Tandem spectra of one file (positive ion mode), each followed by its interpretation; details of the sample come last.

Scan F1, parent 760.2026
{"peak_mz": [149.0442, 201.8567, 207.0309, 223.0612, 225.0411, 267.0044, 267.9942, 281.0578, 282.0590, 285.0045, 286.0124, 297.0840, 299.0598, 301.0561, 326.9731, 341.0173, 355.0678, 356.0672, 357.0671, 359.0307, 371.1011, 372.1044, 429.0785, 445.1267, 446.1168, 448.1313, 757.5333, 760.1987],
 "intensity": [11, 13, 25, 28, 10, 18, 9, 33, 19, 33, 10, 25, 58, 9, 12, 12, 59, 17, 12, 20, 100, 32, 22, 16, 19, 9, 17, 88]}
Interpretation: Likely siloxane background ion. A better scan would help confirm this. It comes off at 9.4 min.

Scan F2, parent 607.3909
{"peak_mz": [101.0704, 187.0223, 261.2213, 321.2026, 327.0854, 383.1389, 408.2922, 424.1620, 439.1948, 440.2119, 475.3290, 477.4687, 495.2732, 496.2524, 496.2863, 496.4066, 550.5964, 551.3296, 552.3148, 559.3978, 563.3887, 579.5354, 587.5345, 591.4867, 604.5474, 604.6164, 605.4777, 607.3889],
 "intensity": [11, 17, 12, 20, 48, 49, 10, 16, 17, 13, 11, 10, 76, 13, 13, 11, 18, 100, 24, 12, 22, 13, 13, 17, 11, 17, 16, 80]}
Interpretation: Precursor loses C4H8 to 551.3296. Fragments with one fitting formula: 101.0704 C4H9N2O+. No formula scored well. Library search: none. It comes off at 9.3 min.

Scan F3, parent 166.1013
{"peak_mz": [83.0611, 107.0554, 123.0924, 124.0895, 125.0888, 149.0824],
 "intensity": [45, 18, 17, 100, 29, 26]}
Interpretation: Precursor loses C2H2O to 124.0895. No formula scored well. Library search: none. It comes off at 9.4 min.

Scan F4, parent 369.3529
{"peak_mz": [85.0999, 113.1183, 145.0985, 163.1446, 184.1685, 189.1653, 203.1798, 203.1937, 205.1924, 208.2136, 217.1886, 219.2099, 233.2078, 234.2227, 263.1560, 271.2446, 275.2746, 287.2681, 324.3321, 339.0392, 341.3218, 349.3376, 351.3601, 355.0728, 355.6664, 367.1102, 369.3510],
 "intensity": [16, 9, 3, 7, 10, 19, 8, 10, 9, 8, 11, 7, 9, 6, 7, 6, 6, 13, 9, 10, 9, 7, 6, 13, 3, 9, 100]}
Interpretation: Ion formula C27H45+; adduct and structure open. A better scan would help confirm this. It comes off at 9.5 min.

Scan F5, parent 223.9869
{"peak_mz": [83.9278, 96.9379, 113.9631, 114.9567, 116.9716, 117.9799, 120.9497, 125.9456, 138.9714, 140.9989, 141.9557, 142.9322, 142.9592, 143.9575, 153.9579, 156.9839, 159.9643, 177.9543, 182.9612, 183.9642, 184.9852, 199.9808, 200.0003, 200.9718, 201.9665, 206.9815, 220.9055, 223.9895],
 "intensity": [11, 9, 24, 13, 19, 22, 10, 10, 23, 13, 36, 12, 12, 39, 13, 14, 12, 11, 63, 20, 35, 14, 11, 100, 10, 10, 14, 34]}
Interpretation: Likely inorganic or metal-containing ion. A better scan would help confirm this. It comes off at 10.0 min.

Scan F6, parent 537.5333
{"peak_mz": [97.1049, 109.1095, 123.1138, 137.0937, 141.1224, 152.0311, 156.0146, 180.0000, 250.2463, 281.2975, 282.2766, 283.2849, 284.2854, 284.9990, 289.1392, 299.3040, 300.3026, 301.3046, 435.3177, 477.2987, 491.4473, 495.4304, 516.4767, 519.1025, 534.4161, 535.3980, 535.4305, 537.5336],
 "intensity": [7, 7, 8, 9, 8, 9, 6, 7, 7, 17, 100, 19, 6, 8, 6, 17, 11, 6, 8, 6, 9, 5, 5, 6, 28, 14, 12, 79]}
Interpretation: Ion formula probably C34H69N2O2+. A better scan would help confirm this. It comes off at 9.2 min.

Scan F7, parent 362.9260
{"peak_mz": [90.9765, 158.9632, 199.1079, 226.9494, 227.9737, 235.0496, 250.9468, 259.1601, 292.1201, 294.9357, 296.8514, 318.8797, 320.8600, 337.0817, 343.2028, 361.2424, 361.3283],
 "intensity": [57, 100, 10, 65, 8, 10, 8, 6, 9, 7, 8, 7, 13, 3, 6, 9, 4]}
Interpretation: Likely inorganic or metal-containing ion. It comes off at 10.0 min.

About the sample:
Species: Homo sapiens
MS platform: maXis
Study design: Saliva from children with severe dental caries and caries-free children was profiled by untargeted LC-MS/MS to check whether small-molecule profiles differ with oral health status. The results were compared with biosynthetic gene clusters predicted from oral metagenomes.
Material: saliva
Dentition stage: Mixed
Method: C18 reverse phase, ESI positive, maXis
Extract: methanol-water (4:1)
Clinical group: healthy, caries free
Study: Children Saliva
Repository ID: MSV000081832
